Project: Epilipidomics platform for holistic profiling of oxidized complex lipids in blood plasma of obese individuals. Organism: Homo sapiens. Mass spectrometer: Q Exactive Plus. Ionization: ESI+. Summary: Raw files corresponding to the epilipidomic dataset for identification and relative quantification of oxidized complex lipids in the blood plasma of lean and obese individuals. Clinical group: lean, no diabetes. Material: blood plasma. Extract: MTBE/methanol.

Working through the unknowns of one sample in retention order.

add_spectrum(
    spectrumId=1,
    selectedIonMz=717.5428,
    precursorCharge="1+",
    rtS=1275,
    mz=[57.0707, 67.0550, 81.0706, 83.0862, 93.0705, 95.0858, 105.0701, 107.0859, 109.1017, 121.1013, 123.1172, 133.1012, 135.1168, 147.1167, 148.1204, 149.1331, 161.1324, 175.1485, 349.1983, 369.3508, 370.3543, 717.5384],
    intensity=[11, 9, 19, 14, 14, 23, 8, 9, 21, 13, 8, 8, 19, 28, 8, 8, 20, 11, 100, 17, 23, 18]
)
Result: By mass alone: 149.1331 C11H17+, 123.1172 C9H15+, 121.1013 C9H13+, 109.1017 C8H13+, 107.0859 C8H11+, 105.0701 C8H9+, 95.0858 C7H11+, 93.0705 C7H9+, 83.0862 C6H11+, 81.0706 C6H9+. No formula scored well. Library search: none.

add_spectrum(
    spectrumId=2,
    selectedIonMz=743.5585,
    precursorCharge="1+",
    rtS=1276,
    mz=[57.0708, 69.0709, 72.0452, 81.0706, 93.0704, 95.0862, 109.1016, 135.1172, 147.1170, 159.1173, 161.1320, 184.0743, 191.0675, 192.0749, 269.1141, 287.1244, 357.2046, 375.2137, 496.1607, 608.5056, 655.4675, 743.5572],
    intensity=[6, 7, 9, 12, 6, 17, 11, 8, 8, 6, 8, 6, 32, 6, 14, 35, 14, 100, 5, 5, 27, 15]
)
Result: Best ion formula, uncertain: C47H76NaO5+.

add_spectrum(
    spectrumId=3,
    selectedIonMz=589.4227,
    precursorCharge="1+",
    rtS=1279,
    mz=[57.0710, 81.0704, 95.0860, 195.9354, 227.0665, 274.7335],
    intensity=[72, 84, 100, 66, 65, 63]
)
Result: Best ion formula, uncertain: C32H62O7P+. A better scan would help confirm this. Estimated probability 0.70.
Fragment ions: 57.0710 = C4H9+ | 81.0704 = C6H9+ | 95.0860 = C7H11+

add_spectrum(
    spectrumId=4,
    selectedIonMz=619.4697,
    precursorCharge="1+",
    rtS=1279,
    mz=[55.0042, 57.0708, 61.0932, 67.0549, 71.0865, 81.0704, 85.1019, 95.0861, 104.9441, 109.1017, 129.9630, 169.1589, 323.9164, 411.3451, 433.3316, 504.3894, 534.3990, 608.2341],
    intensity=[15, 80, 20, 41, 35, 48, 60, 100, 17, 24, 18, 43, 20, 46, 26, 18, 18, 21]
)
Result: By mass alone: 169.1589 C11H21O+, 109.1017 C8H13+, 95.0861 C7H11+, 85.1019 C6H13+, 81.0704 C6H9+, 67.0549 C5H7+. No formula scored well. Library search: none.

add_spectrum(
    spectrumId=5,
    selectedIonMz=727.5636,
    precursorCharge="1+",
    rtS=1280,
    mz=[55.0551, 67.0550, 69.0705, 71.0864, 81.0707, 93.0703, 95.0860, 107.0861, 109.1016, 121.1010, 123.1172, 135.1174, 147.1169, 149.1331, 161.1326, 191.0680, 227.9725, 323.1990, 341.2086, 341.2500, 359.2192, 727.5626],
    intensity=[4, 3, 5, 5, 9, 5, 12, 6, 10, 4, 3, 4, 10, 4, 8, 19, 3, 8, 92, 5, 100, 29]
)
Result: Best ion formula, uncertain: C47H76NaO4+.

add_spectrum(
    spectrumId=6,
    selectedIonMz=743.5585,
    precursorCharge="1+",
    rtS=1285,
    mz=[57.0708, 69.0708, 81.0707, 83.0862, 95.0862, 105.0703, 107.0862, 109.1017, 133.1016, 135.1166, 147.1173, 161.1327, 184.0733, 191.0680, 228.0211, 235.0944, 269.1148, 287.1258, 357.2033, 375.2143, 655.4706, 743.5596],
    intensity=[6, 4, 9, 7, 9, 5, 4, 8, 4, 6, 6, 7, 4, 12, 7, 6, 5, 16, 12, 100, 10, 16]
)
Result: Best ion formula, uncertain: C47H76NaO5+.

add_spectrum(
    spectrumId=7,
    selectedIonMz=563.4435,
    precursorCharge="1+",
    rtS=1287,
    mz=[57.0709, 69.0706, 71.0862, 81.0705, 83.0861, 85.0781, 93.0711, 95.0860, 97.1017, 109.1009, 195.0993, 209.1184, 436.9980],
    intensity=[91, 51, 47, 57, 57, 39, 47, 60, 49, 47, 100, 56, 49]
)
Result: C36H60NaO3+; most likely C36H60O3 as [M+Na]+. No structure assigned. A better scan would help confirm this. Estimated probability 0.73.
Fragment ions: 57.0709 = C4H9+ | 69.0706 = C5H9+ | 71.0862 = C5H11+ | 81.0705 = C6H9+ | 83.0861 = C6H11+ | 93.0711 = C7H9+ | 95.0860 = C7H11+ | 97.1017 = C7H13+ | 109.1009 = C8H13+ | 195.0993 = C9H16NaO3+ | 209.1184 = C12H17O3+
Structure candidates for C36H60O3 [M+Na]+, most likely first: CC(=O)CCCCCCC(=O)OC1CCC2(C)C(=CCC3C2CCC2(C)C(C(C)CCCC(C)C)CCC32)C1, p=12% | CC(C)CCCC(C)C1CCC2C3CC=C4CC(OC(=O)CCCCCCCC=O)CCC4(C)C3CCC12C, p=11% | not listed, p=77%

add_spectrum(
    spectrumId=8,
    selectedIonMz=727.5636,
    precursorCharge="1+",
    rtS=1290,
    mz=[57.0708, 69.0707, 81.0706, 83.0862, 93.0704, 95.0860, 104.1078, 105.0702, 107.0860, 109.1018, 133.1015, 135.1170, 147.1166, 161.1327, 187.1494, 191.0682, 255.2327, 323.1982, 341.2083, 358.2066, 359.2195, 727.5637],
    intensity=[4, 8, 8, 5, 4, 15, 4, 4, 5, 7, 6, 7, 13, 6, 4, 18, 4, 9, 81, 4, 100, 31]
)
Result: Best ion formula, uncertain: C47H76NaO4+.

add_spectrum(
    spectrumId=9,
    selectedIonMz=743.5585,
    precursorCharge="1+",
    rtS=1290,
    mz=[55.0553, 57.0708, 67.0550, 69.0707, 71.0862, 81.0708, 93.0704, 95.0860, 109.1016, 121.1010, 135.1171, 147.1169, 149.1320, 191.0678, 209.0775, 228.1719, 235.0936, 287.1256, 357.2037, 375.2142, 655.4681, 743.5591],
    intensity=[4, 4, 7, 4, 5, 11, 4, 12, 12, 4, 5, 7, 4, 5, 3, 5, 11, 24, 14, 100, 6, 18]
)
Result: Best ion formula, uncertain: C47H76NaO5+.

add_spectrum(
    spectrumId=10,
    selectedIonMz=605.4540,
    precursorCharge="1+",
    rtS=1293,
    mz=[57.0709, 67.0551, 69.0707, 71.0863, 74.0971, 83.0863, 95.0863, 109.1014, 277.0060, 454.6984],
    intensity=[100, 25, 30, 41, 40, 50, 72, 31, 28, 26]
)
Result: By mass alone: 109.1014 C8H13+, 95.0863 C7H11+, 83.0863 C6H11+, 74.0971 C4H12N+, 71.0863 C5H11+. No formula scored well. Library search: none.

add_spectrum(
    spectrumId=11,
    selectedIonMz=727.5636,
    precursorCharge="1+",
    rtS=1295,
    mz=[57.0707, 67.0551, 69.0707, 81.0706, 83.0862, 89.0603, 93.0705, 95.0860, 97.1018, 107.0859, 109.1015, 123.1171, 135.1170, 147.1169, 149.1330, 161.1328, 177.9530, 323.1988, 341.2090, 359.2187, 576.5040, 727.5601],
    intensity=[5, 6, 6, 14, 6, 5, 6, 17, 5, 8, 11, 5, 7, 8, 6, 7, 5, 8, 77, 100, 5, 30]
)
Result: Best ion formula, uncertain: C47H76NaO4+.

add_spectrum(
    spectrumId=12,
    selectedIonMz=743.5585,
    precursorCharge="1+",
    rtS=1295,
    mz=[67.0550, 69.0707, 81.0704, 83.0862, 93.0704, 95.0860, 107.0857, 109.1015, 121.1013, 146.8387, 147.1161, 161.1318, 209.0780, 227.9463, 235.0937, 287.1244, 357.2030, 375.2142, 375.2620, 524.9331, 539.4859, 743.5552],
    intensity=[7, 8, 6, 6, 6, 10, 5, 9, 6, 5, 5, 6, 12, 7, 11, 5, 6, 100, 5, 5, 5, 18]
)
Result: By mass alone: 121.1013 C9H13+, 109.1015 C8H13+, 107.0857 C8H11+, 95.0860 C7H11+, 93.0704 C7H9+, 83.0862 C6H11+, 81.0704 C6H9+. No formula scored well. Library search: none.

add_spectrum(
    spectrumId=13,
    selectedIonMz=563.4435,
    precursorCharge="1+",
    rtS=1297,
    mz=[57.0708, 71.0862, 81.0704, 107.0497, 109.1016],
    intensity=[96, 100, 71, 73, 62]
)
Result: C36H60NaO3+; most likely C36H60O3 as [M+Na]+. No structure assigned. A better scan would help confirm this. Estimated probability 0.74.
Fragment ions: 57.0708 = C4H9+ | 71.0862 = C5H11+ | 81.0704 = C6H9+ | 107.0497 = C7H7O+ | 109.1016 = C8H13+
Structure candidates for C36H60O3 [M+Na]+, most likely first: CC(=O)CCCCCCC(=O)OC1CCC2(C)C(=CCC3C2CCC2(C)C(C(C)CCCC(C)C)CCC32)C1, p=12% | CC(C)CCCC(C)C1CCC2C3CC=C4CC(OC(=O)CCCCCCCC=O)CCC4(C)C3CCC12C, p=11% | not listed, p=77%

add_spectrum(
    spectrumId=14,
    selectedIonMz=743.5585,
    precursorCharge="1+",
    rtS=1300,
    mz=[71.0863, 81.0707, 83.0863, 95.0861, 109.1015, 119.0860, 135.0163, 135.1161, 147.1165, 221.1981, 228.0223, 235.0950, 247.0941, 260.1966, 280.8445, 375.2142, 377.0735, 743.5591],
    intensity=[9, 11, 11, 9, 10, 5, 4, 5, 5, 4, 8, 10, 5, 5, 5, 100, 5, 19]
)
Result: By mass alone: 119.0860 C9H11+, 109.1015 C8H13+, 95.0861 C7H11+, 83.0863 C6H11+, 81.0707 C6H9+. No formula scored well. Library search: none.

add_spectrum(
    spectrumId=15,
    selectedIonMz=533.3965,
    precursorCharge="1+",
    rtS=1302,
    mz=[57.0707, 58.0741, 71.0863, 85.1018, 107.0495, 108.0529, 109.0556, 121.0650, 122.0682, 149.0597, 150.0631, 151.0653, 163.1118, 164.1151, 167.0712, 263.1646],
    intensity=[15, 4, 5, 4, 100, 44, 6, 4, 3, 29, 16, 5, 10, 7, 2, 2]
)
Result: By mass alone: 107.0495 C7H7O+, 71.0863 C5H11+. No formula scored well. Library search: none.

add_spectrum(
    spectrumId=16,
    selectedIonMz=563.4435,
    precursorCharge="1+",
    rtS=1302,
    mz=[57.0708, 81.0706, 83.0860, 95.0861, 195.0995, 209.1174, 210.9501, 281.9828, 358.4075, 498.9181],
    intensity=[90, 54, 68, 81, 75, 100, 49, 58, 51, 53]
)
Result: C36H60NaO3+; most likely C36H60O3 as [M+Na]+. No structure assigned. A better scan would help confirm this. Estimated probability 0.73.
Fragment ions: 57.0708 = C4H9+ | 81.0706 = C6H9+ | 83.0860 = C6H11+ | 95.0861 = C7H11+ | 195.0995 = C9H16NaO3+ | 209.1174 = C12H17O3+
Structure candidates for C36H60O3 [M+Na]+, most likely first: CC(=O)CCCCCCC(=O)OC1CCC2(C)C(=CCC3C2CCC2(C)C(C(C)CCCC(C)C)CCC32)C1, p=12% | CC(C)CCCC(C)C1CCC2C3CC=C4CC(OC(=O)CCCCCCCC=O)CCC4(C)C3CCC12C, p=11% | not listed, p=77%

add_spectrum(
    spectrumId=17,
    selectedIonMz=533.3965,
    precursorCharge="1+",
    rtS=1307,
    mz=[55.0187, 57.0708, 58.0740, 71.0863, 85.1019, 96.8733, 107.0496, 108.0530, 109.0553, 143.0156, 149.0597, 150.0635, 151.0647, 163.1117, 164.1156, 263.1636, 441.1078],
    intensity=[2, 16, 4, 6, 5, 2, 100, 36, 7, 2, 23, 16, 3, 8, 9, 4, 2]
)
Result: By mass alone: 107.0496 C7H7O+, 71.0863 C5H11+. No formula scored well. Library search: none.

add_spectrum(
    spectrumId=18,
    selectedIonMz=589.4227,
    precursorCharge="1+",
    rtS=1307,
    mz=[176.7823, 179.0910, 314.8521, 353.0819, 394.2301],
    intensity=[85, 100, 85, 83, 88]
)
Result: Best ion formula, uncertain: C32H62O7P+. A better scan would help confirm this.

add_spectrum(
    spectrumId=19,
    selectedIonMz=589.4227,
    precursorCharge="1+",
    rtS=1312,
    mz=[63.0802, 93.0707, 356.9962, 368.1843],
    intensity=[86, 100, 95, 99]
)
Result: Best ion formula, uncertain: C32H62O7P+. A better scan would help confirm this.

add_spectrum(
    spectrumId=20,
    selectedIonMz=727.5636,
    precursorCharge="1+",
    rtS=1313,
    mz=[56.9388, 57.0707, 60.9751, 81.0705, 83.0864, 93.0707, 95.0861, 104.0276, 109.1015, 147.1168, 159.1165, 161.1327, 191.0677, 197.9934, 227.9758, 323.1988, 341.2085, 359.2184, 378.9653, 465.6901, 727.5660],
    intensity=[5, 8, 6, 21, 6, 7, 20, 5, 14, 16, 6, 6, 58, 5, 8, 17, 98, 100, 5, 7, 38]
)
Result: Best ion formula, uncertain: C47H76NaO4+.

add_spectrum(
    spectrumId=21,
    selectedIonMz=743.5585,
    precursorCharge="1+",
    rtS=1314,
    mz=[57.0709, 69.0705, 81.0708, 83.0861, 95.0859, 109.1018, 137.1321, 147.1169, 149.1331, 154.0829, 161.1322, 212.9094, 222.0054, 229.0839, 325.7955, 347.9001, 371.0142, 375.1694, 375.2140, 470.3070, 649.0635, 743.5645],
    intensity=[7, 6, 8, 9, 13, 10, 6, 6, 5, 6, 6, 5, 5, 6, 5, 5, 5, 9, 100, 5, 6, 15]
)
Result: By mass alone: 149.1331 C11H17+, 109.1018 C8H13+, 95.0859 C7H11+, 83.0861 C6H11+, 69.0705 C5H9+. No formula scored well. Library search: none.

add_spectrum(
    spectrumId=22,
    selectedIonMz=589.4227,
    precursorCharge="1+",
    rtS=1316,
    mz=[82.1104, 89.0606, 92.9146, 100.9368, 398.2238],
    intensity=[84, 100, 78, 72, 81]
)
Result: Best ion formula, uncertain: C32H62O7P+. A better scan would help confirm this.
